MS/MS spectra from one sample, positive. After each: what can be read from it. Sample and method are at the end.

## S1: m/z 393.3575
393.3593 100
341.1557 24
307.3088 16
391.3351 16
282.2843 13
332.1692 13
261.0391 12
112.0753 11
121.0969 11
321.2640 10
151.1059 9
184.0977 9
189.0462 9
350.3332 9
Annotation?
Fragments with one fitting formula: 121.0969 C4H13N2O2+, 112.0753 C6H10NO+. Retention time: 5.6 min.

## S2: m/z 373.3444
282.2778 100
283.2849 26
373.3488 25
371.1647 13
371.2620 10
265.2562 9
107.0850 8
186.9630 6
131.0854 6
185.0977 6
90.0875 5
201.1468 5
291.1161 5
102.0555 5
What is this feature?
Best ion formula, uncertain: C21H45N2O3+. This scan alone may not settle the call. Confidence 0.73. Retention time: 5.8 min.
Fragment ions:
- 102.0555: C4H8NO2+
- 107.0850: C8H11+
- 131.0854: C10H11+
- 282.2778: C18H36NO+ (loss of C3H9NO2)

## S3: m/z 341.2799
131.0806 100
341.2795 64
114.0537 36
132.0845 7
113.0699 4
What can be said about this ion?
Ion C19H37N2O3+, likely [M+H]+ of C19H36N2O3; structure open. This scan alone may not settle the call. Confidence 0.75. Retention time: 6.0 min.
Fragment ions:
- 131.0806: C5H11N2O2+
- 341.2795: precursor

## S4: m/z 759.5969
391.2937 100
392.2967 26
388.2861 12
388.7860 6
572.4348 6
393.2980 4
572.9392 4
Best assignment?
Best ion formula, uncertain: C42H80N4NaO6+. Another ion of the same compound would help confirm this. Confidence 0.84. Retention time: 6.7 min.
Fragment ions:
- 388.2861: C27H36N2+•

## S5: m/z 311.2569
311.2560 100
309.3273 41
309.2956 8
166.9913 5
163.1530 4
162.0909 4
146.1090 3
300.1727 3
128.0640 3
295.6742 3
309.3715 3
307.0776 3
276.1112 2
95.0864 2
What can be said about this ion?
Best ion formula, uncertain: C17H36NaO3+. Another ion of the same compound would help confirm this. Retention time: 6.7 min.

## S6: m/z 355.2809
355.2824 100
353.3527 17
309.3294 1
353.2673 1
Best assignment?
Best ion formula, uncertain: C19H40NaO4+. Another ion of the same compound would help confirm this. Retention time: 6.8 min.

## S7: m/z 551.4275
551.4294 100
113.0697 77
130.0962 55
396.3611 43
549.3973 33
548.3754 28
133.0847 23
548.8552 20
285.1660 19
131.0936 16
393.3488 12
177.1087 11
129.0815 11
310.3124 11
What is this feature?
Unknown. Retention time: 6.8 min.

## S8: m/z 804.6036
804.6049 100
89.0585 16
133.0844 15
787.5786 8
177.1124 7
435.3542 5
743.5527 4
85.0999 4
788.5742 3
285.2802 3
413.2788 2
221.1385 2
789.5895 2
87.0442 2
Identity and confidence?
Best ion formula, uncertain: C40H86NO14+. This scan alone may not settle the call. Retention time: 7.0 min.

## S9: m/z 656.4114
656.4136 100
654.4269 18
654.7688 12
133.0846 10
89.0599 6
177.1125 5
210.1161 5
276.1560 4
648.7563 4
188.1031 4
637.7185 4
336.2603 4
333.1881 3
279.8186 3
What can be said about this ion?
Fragments with one fitting formula: 89.0599 C4H9O2+. Retention time: 7.7 min.

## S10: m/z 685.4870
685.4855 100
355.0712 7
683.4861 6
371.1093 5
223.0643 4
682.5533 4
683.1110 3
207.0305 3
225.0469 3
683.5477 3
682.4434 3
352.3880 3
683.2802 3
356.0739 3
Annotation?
Best ion formula, uncertain: C38H69O10+. This scan alone may not settle the call. Retention time: 8.4 min.

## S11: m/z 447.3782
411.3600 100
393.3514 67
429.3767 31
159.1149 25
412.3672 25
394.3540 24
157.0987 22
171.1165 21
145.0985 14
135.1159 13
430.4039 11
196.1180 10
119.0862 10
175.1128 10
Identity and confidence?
Fragments with one fitting formula: 171.1165 C13H15+, 135.1159 C10H15+. Retention time: 8.5 min.

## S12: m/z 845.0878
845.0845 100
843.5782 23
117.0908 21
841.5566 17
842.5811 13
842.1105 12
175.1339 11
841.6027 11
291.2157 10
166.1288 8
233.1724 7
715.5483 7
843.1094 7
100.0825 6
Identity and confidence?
Fragments with one fitting formula: 117.0908 C6H13O2+. Retention time: 8.6 min.

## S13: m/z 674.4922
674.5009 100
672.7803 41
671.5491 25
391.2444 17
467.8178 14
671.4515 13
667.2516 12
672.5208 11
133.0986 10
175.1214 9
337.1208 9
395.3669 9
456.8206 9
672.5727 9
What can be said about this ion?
Unknown. Retention time: 9.1 min.

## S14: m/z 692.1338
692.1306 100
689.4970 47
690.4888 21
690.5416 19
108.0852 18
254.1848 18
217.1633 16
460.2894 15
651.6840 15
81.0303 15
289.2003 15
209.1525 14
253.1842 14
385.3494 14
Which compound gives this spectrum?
Not annotated. Retention time: 9.2 min.

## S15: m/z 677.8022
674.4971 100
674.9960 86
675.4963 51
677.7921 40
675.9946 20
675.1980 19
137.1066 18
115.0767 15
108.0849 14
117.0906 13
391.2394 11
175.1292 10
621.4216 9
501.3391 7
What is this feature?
Fragments with one fitting formula: 137.1066 C8H13N2+, 117.0906 C6H13O2+. Retention time: 9.2 min.

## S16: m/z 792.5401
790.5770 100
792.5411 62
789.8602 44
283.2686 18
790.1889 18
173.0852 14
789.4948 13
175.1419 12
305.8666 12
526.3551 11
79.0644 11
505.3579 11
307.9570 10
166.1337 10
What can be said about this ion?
Fragments with one fitting formula: 166.1337 C9H16N3+. Retention time: 9.4 min.

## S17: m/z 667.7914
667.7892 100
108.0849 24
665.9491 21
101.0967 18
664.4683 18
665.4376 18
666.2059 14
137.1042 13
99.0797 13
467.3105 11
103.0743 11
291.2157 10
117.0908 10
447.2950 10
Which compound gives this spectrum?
Fragments with one fitting formula: 117.0908 C6H13O2+. Retention time: 9.5 min.

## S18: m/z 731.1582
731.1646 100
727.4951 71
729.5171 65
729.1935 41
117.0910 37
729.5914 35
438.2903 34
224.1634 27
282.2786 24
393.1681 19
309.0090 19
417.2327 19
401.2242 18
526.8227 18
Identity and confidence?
Fragments with one fitting formula: 117.0910 C6H13O2+. Retention time: 9.5 min.

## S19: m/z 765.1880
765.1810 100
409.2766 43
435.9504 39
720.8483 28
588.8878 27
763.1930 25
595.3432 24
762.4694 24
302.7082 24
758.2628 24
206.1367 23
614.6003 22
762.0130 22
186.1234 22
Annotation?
Best ion formula, uncertain: C32H38NaO20+. This scan alone may not settle the call. Retention time: 9.8 min.

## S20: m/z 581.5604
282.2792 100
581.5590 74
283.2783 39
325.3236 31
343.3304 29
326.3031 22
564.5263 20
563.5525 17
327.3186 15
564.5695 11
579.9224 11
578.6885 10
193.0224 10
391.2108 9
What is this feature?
Best ion formula, uncertain: C36H73N2O3+. Retention time: 10.1 min.
